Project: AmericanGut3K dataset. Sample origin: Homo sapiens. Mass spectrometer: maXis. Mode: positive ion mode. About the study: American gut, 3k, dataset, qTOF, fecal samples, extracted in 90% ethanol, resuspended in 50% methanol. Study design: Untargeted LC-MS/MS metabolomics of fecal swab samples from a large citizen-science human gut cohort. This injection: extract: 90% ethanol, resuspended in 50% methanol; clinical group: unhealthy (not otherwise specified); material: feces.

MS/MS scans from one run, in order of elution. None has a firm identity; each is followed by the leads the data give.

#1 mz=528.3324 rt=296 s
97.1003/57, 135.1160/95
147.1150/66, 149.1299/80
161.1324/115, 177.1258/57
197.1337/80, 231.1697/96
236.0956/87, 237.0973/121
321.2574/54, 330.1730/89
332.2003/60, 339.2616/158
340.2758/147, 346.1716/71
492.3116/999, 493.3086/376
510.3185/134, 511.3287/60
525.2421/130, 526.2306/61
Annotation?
Mass differences fit 2 H2O to 492.3116. Ion C31H46NO6+, likely [M+H]+ of C31H45NO6; structure open. Likely class: Steroids and steroid derivatives. A better scan would help confirm this.
Chance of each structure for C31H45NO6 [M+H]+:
0.11 CC(CCC(=O)Nc1ccc(O)c(C(=O)O)c1)C1CCC2C3CCC4CC(O)CCC4(C)C3CC(O)C12C (in silico)
0.07 CC(CCC(=O)Nc1ccc(O)c(C(=O)O)c1)C1CCC2C3C(O)CC4CC(O)CCC4(C)C3CCC12C
0.82 none of these

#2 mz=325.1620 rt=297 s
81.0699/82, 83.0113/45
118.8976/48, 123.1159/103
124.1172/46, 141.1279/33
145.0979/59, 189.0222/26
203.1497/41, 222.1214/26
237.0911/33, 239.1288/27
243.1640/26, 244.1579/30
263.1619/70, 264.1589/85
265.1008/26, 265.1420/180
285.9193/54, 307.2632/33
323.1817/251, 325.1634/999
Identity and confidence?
Mass differences fit C2H4O2 to 265.1420, C6H12O6 to 145.0979. Ion formula probably C15H26NaO6+.

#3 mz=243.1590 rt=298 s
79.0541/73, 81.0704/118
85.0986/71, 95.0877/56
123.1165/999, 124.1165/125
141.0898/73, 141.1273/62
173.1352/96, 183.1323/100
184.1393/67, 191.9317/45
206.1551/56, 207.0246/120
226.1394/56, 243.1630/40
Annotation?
Ion C13H23O4+, likely [M+H]+ of C13H22O4; structure open. A better scan would help confirm this.
